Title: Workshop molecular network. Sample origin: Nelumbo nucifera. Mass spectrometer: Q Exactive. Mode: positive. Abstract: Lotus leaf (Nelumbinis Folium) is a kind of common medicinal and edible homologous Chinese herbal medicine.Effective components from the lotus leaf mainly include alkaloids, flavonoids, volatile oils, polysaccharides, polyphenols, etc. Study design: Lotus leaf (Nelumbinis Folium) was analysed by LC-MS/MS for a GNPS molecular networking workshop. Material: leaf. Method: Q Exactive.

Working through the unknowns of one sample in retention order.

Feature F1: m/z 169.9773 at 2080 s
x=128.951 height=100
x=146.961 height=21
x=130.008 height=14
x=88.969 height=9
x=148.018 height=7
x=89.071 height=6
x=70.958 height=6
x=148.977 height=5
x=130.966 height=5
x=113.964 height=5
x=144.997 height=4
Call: Likely inorganic or metal-containing ion. (p = 0.80)

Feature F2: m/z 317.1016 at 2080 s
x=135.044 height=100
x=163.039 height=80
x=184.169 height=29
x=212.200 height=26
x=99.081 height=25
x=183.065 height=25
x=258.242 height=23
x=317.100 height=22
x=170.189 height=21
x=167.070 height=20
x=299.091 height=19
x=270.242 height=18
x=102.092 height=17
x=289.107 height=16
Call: C17H17O6+; most likely C17H16O6 as [M+H]+. No structure assigned. (p = 0.73).
Annotated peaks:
- 99.081 C6H11O+
- 135.044 C8H7O2+
- 163.039 C9H7O3+
- 167.070 C9H11O3+
- 183.065 C9H11O4+
- 289.107 C16H17O5+
- 317.100 precursor
Possible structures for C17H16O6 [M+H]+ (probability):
- COc1cc(O)c(C2COc3cc(O)ccc3C2=O)cc1OC (0.06)
- violanone, COc1ccc(C2COc3cc(O)ccc3C2=O)c(OC)c1O (0.04)
- Lespedeol C, COc1c(O)ccc(C2COc3cc(O)ccc3C2=O)c1OC (0.03)
- none of these (0.87)

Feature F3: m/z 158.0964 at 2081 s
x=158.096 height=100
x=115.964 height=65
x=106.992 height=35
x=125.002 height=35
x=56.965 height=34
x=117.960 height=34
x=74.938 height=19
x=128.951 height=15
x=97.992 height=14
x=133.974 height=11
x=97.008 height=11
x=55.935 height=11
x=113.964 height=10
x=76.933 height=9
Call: No formula scored well. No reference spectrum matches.

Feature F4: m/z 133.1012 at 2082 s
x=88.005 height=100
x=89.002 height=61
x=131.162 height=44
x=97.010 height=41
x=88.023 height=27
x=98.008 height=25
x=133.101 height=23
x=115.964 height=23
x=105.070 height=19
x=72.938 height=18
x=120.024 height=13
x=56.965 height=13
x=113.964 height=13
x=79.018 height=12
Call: Best ion formula, uncertain: C10H13+. Possibly formed in the source. Some main peaks are unassigned, so the spectrum may be mixed.

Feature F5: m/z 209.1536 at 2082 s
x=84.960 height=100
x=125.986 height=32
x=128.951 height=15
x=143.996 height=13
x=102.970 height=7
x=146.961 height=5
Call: Best ion formula, uncertain: C13H21O2+. The call may need more than this one scan. Some main peaks are unassigned, so the spectrum may be mixed.

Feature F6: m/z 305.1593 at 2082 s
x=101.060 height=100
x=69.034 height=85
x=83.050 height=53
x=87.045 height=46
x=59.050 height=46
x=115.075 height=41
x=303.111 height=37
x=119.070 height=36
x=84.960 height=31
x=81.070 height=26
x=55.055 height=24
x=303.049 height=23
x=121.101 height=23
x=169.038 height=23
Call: Best ion formula, uncertain: C14H25O7+. (p = 0.88).
Annotated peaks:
- 55.055 C4H7+
- 59.050 C3H7O+
- 69.034 C4H5O+
- 81.070 C6H9+
- 83.050 C5H7O+
- 87.045 C4H7O2+
- 101.060 C5H9O2+
- 115.075 C6H11O2+
- 119.070 C5H11O3+
- 121.101 C9H13+
Possible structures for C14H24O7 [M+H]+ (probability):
- CC1(C)OCC(C2OC3OC(C)(C)OC3C2OCCO)O1 (0.04)
- COCOC1C(C2COC(C)(C)O2)OC2OC(C)(C)OC21 (0.04)
- CC(C)(O)CC(=O)OC1COCC1OC(=O)CC(C)(C)O (0.04)
- none of these (0.88)

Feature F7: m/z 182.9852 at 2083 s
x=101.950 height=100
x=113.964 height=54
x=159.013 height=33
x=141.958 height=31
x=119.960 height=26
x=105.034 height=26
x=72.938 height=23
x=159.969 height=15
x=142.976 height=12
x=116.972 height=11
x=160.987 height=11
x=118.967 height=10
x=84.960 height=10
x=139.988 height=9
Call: Likely inorganic or metal-containing ion. (p = 0.80)

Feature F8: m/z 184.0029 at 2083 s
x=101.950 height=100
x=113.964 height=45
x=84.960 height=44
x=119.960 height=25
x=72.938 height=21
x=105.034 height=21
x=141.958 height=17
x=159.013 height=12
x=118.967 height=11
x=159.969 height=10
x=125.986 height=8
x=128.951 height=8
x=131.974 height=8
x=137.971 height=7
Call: Likely inorganic or metal-containing ion. (p = 0.80)

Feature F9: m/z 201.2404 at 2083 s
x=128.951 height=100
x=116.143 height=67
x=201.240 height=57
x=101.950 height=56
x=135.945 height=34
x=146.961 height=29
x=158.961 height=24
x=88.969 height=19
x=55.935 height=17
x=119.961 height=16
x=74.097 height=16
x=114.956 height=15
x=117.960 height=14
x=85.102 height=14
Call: No formula scored well. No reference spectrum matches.

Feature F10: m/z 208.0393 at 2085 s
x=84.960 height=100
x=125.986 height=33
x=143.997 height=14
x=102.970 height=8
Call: Likely inorganic or metal-containing ion. (p = 0.80)

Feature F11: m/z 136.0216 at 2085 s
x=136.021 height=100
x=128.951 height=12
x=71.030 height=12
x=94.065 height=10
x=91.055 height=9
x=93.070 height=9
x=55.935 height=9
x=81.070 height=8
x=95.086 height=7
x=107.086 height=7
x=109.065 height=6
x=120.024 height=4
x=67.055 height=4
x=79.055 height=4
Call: Best ion formula, uncertain: C7H6NS+. The call may need more than this one scan.

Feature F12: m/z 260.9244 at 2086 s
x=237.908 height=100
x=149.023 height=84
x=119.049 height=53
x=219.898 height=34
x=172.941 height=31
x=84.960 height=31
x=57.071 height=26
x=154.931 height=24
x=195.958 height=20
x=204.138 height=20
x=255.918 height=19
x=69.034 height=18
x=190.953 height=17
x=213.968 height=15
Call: No formula scored well. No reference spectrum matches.

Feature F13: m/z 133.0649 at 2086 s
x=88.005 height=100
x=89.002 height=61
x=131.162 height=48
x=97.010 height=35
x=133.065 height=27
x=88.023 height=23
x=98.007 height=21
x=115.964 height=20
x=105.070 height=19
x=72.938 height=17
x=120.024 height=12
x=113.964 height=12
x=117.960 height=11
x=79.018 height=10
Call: Best ion formula, uncertain: C9H9O+. The call may need more than this one scan. Some main peaks are unassigned, so the spectrum may be mixed.

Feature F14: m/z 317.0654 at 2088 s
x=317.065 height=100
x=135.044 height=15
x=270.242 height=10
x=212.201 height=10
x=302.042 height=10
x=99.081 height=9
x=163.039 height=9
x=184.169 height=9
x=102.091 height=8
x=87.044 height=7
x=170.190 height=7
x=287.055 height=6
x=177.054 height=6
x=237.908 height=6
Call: Ion formula C16H13O7+; adduct and structure open.

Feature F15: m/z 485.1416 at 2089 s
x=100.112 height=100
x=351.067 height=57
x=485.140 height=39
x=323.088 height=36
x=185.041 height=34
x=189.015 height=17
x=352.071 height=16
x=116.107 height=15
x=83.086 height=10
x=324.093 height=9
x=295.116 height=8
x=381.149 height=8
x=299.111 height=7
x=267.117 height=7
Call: Ion formula C23H26NaO10+; adduct and structure open. This ion alone may not settle the call.

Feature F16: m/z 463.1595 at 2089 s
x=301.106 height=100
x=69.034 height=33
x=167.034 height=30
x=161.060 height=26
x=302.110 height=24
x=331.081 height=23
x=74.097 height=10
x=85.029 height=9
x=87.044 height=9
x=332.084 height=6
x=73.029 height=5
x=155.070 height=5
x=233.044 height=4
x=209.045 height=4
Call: C23H27O10+; most likely C23H26O10 as [M+H]+. No structure assigned.

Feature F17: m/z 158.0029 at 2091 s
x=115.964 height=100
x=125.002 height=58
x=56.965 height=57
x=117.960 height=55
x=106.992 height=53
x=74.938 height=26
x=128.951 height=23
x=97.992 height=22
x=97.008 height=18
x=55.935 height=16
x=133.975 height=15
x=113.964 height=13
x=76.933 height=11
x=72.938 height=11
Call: Likely inorganic or metal-containing ion. (p = 0.80)

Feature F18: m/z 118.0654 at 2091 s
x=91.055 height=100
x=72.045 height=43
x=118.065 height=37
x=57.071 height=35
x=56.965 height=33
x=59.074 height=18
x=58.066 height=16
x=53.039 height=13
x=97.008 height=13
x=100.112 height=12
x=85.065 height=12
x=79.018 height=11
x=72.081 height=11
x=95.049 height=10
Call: Ion formula C8H8N+; adduct and structure open.

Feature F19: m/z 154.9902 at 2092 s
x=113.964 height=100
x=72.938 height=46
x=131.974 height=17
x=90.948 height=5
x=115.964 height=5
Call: Likely inorganic or metal-containing ion. (p = 0.80)

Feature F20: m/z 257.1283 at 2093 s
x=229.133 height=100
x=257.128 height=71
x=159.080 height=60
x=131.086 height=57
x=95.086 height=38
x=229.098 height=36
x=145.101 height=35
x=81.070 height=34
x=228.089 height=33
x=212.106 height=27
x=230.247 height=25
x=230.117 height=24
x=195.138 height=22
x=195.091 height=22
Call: Best ion formula, uncertain: C15H17N2O2+. (p = 0.62).
Annotated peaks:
- 81.070 C6H9+
- 95.086 C7H11+
- 131.086 C10H11+
- 145.101 C11H13+
- 159.080 C11H11O+
- 195.091 C13H11N2+
- 228.089 C13H12N2O2+•
- 229.098 C13H13N2O2+
- 229.133 C14H17N2O+
- 230.117 C14H16NO2+
- 257.128 precursor

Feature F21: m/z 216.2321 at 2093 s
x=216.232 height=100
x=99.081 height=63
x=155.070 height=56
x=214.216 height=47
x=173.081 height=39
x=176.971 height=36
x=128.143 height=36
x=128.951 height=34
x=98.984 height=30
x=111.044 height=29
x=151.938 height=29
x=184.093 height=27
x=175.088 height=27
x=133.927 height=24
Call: C13H30NO+; most likely C13H29NO as [M+H]+. No structure assigned.

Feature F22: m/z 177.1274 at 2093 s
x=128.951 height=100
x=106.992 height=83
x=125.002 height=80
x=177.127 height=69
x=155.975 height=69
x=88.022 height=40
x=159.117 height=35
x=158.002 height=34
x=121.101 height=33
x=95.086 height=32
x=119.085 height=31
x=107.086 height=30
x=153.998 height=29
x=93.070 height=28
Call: Ion formula C12H17O+; adduct and structure open. Some main peaks are unassigned, so the spectrum may be mixed.

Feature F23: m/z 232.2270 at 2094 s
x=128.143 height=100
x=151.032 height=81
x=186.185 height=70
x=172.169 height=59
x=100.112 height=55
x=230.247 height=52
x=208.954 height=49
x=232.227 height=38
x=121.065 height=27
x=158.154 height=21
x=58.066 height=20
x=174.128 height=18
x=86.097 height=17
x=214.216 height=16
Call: Best ion formula, uncertain: C13H30NO2+. (p = 0.79).
Annotated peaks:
- 58.066 C3H8N+
- 86.097 C5H12N+
- 100.112 C6H14N+
- 128.143 C8H18N+
- 158.154 C9H20NO+
- 172.169 C10H22NO+
- 186.185 C11H24NO+
- 214.216 C13H28NO+
- 232.227 precursor

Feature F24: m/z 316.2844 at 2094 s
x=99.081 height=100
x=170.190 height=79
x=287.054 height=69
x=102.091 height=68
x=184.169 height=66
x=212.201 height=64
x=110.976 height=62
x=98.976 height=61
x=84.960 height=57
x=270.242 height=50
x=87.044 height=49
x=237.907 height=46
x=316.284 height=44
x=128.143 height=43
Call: Ion formula C18H38NO3+; adduct and structure open.

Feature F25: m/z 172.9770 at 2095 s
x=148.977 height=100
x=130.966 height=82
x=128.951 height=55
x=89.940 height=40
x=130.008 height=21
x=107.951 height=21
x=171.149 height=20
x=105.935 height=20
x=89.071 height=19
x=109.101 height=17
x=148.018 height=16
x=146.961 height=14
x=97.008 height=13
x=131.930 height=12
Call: Likely inorganic or metal-containing ion. (p = 0.80)

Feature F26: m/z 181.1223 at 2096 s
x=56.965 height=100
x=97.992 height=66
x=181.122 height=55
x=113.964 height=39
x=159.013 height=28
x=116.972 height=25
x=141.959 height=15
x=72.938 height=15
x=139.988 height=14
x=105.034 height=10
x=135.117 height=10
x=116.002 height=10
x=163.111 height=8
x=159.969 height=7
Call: Best ion formula, uncertain: C11H17O2+. The call may need more than this one scan. Some main peaks are unassigned, so the spectrum may be mixed.

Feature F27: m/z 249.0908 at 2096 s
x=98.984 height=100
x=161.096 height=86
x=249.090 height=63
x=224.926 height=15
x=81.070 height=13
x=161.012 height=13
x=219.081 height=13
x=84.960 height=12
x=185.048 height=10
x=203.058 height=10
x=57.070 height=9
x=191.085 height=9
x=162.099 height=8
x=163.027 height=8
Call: Best ion formula, uncertain: C17H13O2+. The call may need more than this one scan.

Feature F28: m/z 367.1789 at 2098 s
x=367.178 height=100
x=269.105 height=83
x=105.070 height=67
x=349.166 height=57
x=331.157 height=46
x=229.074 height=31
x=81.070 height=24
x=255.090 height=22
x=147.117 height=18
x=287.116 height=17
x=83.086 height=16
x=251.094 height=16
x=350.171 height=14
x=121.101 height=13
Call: Neutral losses: 2 H2O to 331.157. Fragments with one fitting formula: 147.117 C11H15+, 121.101 C9H13+, 105.070 C8H9+, 83.086 C6H11+, 81.070 C6H9+. No formula scored well. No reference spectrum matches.

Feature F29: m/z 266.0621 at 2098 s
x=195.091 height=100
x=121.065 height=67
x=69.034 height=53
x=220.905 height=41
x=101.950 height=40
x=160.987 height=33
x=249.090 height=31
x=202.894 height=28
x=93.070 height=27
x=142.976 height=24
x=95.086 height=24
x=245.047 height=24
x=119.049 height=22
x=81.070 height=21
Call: Fragments with one fitting formula: 81.070 C6H9+, 69.034 C4H5O+. No formula scored well. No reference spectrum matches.
